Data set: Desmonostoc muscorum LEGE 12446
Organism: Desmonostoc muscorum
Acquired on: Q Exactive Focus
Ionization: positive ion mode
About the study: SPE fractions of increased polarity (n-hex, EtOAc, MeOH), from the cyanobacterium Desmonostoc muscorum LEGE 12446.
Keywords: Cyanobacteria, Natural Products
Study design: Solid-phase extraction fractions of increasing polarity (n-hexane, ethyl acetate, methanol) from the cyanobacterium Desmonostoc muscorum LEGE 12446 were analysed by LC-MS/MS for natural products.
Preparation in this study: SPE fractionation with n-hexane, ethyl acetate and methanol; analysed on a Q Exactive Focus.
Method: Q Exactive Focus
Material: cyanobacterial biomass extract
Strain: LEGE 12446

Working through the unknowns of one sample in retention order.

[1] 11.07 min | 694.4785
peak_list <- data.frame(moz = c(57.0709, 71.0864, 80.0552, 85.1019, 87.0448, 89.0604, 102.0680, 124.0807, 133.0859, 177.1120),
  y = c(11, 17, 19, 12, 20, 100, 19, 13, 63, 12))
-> By mass alone: 89.0604 C4H9O2+, 87.0448 C4H7O2+, 85.1019 C6H13+, 71.0864 C5H11+. Possible markers: 89.0604 (polyethylene glycol unit). No formula scored well. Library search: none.

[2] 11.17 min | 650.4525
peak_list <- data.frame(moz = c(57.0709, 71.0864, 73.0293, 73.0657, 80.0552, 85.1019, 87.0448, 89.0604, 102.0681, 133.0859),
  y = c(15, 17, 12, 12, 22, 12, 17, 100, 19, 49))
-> By mass alone: 89.0604 C4H9O2+, 87.0448 C4H7O2+, 85.1019 C6H13+, 73.0657 C4H9O+, 73.0293 C3H5O2+, 71.0864 C5H11+. Possible markers: 89.0604 (polyethylene glycol unit). No formula scored well. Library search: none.

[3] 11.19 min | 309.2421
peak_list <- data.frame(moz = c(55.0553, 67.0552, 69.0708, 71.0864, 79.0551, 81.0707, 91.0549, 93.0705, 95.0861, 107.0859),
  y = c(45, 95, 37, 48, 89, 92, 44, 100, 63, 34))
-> Tentatively the lipid MG 16:2 (C19H34O4, [M+H-H2O]+). (p = 0.56).
Fragment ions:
55.0553 C4H7+
67.0552 C5H7+
69.0708 C5H9+
71.0864 C5H11+
79.0551 C6H7+
81.0707 C6H9+
91.0549 C7H7+
93.0705 C7H9+
95.0861 C7H11+
107.0859 C8H11+

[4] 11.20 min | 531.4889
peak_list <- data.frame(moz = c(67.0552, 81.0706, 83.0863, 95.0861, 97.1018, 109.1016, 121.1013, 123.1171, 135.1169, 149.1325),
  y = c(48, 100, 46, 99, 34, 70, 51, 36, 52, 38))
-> By mass alone: 123.1171 C9H15+, 121.1013 C9H13+, 109.1016 C8H13+, 97.1018 C7H13+, 95.0861 C7H11+, 83.0863 C6H11+, 81.0706 C6H9+, 67.0552 C5H7+. Tentative formulas, best first: C34H63N2O2+ (63% of fragment height). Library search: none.

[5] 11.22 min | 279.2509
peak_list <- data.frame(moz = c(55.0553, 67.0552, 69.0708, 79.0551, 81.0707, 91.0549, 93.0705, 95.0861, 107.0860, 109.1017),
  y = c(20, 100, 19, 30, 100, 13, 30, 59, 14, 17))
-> By mass alone: 79.0551 C6H7+, 69.0708 C5H9+, 67.0552 C5H7+. No formula scored well. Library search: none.

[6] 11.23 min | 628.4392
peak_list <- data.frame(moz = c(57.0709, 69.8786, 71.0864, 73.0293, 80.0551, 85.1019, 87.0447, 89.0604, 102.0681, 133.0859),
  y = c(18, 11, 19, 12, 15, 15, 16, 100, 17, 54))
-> By mass alone: 89.0604 C4H9O2+, 87.0447 C4H7O2+, 85.1019 C6H13+, 73.0293 C3H5O2+, 71.0864 C5H11+. Possible markers: 89.0604 (polyethylene glycol unit). No formula scored well. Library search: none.

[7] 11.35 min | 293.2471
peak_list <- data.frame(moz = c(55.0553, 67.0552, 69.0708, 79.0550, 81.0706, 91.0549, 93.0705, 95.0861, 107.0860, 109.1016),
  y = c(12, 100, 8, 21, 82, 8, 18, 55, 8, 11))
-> Likely formula C19H32O2 ([M+H]+, ion C19H33O2+). Likely class: Fatty Acyls. (p = 0.83).
Fragment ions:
55.0553 C4H7+
67.0552 C5H7+
69.0708 C5H9+
79.0550 C6H7+
81.0706 C6H9+
91.0549 C7H7+
93.0705 C7H9+
95.0861 C7H11+
107.0860 C8H11+
109.1016 C8H13+

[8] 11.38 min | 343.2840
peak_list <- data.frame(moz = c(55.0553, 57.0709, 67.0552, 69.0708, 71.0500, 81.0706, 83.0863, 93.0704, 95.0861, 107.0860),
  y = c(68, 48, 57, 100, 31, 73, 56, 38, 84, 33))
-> Tentatively the lipid MG 17:1 (C20H38O4, [M+H]+). (p = 0.56).
Fragment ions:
55.0553 C4H7+
57.0709 C4H9+
67.0552 C5H7+
69.0708 C5H9+
71.0500 C4H7O+
81.0706 C6H9+
83.0863 C6H11+
93.0704 C7H9+
95.0861 C7H11+
107.0860 C8H11+

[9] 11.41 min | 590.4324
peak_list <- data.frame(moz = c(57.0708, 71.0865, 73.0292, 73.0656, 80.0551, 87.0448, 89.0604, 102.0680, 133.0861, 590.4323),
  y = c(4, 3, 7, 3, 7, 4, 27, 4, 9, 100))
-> By mass alone: 89.0604 C4H9O2+, 87.0448 C4H7O2+, 73.0656 C4H9O+, 73.0292 C3H5O2+, 71.0865 C5H11+. Possible markers: 89.0604 (polyethylene glycol unit). No formula scored well. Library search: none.

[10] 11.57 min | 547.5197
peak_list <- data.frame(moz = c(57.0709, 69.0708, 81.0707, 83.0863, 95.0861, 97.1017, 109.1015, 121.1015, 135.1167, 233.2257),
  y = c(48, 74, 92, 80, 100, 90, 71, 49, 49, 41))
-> By mass alone: 121.1015 C9H13+, 109.1015 C8H13+, 97.1017 C7H13+, 95.0861 C7H11+, 83.0863 C6H11+, 81.0707 C6H9+, 69.0708 C5H9+. No formula scored well. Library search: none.

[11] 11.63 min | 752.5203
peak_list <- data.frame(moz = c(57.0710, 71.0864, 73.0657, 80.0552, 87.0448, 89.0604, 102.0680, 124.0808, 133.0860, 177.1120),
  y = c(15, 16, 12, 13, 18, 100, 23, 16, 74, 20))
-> By mass alone: 89.0604 C4H9O2+, 87.0448 C4H7O2+, 73.0657 C4H9O+, 71.0864 C5H11+. Possible markers: 89.0604 (polyethylene glycol unit). No formula scored well. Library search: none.

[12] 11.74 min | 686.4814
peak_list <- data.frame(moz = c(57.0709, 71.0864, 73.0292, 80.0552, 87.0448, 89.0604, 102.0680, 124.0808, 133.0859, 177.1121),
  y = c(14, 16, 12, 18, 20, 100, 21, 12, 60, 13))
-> By mass alone: 89.0604 C4H9O2+, 87.0448 C4H7O2+, 73.0292 C3H5O2+, 71.0864 C5H11+. Possible markers: 89.0604 (polyethylene glycol unit). No formula scored well. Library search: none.

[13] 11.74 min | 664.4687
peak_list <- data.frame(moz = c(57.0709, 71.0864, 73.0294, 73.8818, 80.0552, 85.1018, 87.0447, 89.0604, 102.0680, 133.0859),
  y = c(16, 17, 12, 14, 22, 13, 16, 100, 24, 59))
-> By mass alone: 89.0604 C4H9O2+, 87.0447 C4H7O2+, 85.1018 C6H13+, 73.0294 C3H5O2+, 71.0864 C5H11+. Possible markers: 89.0604 (polyethylene glycol unit). No formula scored well. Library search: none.

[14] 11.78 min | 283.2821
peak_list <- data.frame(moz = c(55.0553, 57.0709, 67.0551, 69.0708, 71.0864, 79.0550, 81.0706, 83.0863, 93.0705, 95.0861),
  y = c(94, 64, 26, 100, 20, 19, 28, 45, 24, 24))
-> By mass alone: 83.0863 C6H11+, 81.0706 C6H9+, 79.0550 C6H7+, 71.0864 C5H11+, 69.0708 C5H9+, 67.0551 C5H7+. No formula scored well. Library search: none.

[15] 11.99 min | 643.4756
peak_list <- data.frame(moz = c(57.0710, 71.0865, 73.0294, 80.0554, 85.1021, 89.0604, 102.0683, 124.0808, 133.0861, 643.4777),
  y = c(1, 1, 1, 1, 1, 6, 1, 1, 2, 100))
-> By mass alone: 89.0604 C4H9O2+, 85.1021 C6H13+, 71.0865 C5H11+. Possible markers: 89.0604 (polyethylene glycol unit). Tentative formulas, best first: C34H68NaO9+ (69% of fragment height). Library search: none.

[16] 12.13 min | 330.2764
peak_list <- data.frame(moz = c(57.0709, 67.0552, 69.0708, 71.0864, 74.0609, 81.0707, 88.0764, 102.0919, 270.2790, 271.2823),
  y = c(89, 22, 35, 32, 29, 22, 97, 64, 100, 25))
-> Ion formula probably C20H37NNaO+. Another ion of the same compound would help confirm this. (p = 0.90).
Fragment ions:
57.0709 C4H9+
67.0552 C5H7+
69.0708 C5H9+
71.0864 C5H11+
74.0609 C3H8NO+
81.0707 C6H9+
88.0764 C4H10NO+
102.0919 C5H12NO+

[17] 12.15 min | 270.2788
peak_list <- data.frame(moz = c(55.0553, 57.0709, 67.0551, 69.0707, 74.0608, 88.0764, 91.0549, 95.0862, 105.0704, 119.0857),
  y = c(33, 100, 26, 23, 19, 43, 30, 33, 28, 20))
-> Ion formula probably C17H36NO+. (p = 0.81).
Fragment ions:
55.0553 C4H7+
57.0709 C4H9+
67.0551 C5H7+
69.0707 C5H9+
74.0608 C3H8NO+
88.0764 C4H10NO+
95.0862 C7H11+

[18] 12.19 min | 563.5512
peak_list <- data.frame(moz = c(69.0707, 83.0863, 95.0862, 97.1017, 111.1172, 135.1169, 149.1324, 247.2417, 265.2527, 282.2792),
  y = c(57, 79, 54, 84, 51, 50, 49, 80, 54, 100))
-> Composition C36H71N2O2+; not identified further. (p = 1.00).
Fragment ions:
69.0707 C5H9+
83.0863 C6H11+
95.0862 C7H11+
97.1017 C7H13+
111.1172 C8H15+
135.1169 C10H15+
149.1324 C11H17+

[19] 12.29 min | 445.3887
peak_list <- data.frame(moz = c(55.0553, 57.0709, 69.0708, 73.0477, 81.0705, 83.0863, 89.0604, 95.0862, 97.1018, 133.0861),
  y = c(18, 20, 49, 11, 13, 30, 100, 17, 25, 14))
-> [M+H]+ of C26H52O5; a weak lead is 2-[2-[2-(2-octadec-9-enoxyethoxy)ethoxy]ethoxy]ethanol, CCCCCCCCC=CCCCCCCCCOCCOCCOCCOCCO or something close to it. (p = 0.56).
Fragment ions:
55.0553 C4H7+
57.0709 C4H9+
69.0708 C5H9+
81.0705 C6H9+
83.0863 C6H11+
95.0862 C7H11+
97.1018 C7H13+
Candidates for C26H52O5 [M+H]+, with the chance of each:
0.56 2-[2-[2-(2-octadec-9-enoxyethoxy)ethoxy]ethoxy]ethanol, CCCCCCCCC=CCCCCCCCCOCCOCCOCCOCCO
0.44 not listed

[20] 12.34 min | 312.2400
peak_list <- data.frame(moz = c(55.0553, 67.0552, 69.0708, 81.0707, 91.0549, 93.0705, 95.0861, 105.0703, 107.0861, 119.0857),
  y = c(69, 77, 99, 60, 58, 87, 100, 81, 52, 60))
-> By mass alone: 119.0857 C9H11+, 107.0861 C8H11+, 105.0703 C8H9+, 95.0861 C7H11+, 93.0705 C7H9+, 91.0549 C7H7+, 81.0707 C6H9+, 69.0708 C5H9+, 67.0552 C5H7+. Possible markers: 91.0549 (benzyl or tropylium). No formula scored well. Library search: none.

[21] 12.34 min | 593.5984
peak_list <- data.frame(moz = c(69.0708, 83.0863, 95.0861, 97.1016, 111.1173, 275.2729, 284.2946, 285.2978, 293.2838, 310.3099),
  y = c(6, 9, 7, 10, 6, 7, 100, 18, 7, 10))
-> Ion formula probably C38H77N2O2+.

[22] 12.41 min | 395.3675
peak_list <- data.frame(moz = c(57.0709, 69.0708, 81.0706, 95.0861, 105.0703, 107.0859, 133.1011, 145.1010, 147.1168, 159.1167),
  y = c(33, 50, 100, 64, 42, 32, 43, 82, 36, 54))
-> Likely formula C29H50O2 ([M+H-2H2O]+, ion C29H47+). (p = 0.86).
Fragment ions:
57.0709 C4H9+
69.0708 C5H9+
81.0706 C6H9+
95.0861 C7H11+
105.0703 C8H9+
107.0859 C8H11+
133.1011 C10H13+
145.1010 C11H13+
147.1168 C11H15+
159.1167 C12H15+

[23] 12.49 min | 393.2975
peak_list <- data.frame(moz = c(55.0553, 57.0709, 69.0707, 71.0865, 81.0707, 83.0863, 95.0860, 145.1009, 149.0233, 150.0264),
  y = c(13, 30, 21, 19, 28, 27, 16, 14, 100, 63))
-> Composition C22H42NaO4+; not identified further. Likely class: Fatty Acyls. Another ion of the same compound would help confirm this. (p = 0.98).
Fragment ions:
55.0553 C4H7+
57.0709 C4H9+
69.0707 C5H9+
71.0865 C5H11+
81.0707 C6H9+
83.0863 C6H11+
95.0860 C7H11+

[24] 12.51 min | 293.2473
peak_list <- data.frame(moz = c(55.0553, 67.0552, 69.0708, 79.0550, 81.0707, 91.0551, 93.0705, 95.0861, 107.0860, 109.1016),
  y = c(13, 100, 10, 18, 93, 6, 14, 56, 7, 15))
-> Likely formula C19H32O2 ([M+H]+, ion C19H33O2+). Likely class: Fatty Acyls. (p = 0.83).
Fragment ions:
55.0553 C4H7+
67.0552 C5H7+
69.0708 C5H9+
79.0550 C6H7+
81.0707 C6H9+
91.0551 C7H7+
93.0705 C7H9+
95.0861 C7H11+
107.0860 C8H11+
109.1016 C8H13+

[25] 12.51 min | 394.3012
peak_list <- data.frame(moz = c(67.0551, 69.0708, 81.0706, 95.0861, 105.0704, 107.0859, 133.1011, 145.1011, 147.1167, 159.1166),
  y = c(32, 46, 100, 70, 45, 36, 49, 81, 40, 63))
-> By mass alone: 107.0859 C8H11+, 105.0704 C8H9+, 95.0861 C7H11+, 81.0706 C6H9+, 69.0708 C5H9+, 67.0551 C5H7+. No formula scored well. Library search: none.

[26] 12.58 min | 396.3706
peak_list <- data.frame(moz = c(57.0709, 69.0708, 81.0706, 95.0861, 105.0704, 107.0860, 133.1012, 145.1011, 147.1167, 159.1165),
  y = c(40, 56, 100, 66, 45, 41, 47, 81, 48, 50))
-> Likely formula C29H50O2 ([M+H-2H2O]+, ion C29H47+). The selected precursor is its M+1 isotope peak. (p = 0.78)

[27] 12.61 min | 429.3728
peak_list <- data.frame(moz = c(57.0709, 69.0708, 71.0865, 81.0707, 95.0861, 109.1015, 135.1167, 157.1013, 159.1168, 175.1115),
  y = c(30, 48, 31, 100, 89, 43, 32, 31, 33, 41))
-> [M+H]+ of C29H48O2; a weak lead is CCC(CCC(C)C1CCC2C3C(=O)C=C4CC(O)CCC4(C)C3CCC12C)C(C)C or something close to it. (p = 0.51).
Fragment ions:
57.0709 C4H9+
69.0708 C5H9+
71.0865 C5H11+
81.0707 C6H9+
95.0861 C7H11+
109.1015 C8H13+
135.1167 C10H15+
157.1013 C12H13+
159.1168 C12H15+
Candidates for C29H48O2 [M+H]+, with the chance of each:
0.34 CCC(CCC(C)C1CCC2C3C(=O)C=C4CC(O)CCC4(C)C3CCC12C)C(C)C
0.08 Stigmastane-3,6-dione, CCC(CCC(C)C1CCC2C3CC(=O)C4CC(=O)CCC4(C)C3CCC12C)C(C)C
0.04 CCC(CCC(C)C1CCC2C3C(C=O)=C4CC(O)CCC4(C)C3CCC12C)C(C)C
0.03 CCC(CCC(C)C1CCC2C3C(=O)C(=O)C4CCCCC4(C)C3CCC12C)C(C)C
0.51 not listed

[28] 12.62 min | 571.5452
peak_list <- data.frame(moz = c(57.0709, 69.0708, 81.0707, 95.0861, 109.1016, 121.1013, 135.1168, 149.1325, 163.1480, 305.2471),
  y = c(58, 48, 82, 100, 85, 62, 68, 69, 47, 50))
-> Tentative formulas, best first: C39H71O2+ (62% of fragment height). If right, neutral C39H70O2, [M+H]+. If C39H71O2+: peaks explained: 149.1325 C11H17+, 135.1168 C10H15+, 121.1013 C9H13+, 109.1016 C8H13+, 95.0861 C7H11+, 81.0707 C6H9+, 69.0708 C5H9+, 57.0709 C4H9+. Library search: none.

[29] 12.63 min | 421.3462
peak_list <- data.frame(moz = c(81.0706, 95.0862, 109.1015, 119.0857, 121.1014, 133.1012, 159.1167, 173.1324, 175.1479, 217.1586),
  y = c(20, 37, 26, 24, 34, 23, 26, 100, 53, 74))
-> By mass alone: 121.1014 C9H13+, 119.0857 C9H11+, 109.1015 C8H13+, 95.0862 C7H11+, 81.0706 C6H9+. No formula scored well. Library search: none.

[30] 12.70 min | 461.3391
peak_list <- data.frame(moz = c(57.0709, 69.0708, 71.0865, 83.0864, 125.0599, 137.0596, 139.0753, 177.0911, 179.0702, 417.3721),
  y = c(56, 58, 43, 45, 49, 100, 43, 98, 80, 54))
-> By mass alone: 83.0864 C6H11+, 71.0865 C5H11+, 69.0708 C5H9+. No formula scored well. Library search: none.

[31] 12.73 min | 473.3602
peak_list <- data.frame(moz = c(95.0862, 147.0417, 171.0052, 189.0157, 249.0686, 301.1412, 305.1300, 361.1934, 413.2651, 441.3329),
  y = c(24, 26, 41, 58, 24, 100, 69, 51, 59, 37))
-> By mass alone: 95.0862 C7H11+. No formula scored well. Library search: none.

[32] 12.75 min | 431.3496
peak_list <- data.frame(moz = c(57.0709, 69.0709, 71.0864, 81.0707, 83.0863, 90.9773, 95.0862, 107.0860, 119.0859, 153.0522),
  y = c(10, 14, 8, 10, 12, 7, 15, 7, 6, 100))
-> By mass alone: 119.0859 C9H11+, 107.0860 C8H11+, 95.0862 C7H11+, 83.0863 C6H11+, 81.0707 C6H9+, 71.0864 C5H11+. No formula scored well. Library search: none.

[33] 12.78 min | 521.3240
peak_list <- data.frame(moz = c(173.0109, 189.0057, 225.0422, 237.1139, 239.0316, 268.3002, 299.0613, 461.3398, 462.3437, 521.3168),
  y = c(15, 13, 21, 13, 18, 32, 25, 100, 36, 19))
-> No formula scored well. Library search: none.

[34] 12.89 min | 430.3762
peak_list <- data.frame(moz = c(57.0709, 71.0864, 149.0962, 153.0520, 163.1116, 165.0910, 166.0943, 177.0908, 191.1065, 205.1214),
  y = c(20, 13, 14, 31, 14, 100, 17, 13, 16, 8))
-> By mass alone: 71.0864 C5H11+. No formula scored well. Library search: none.
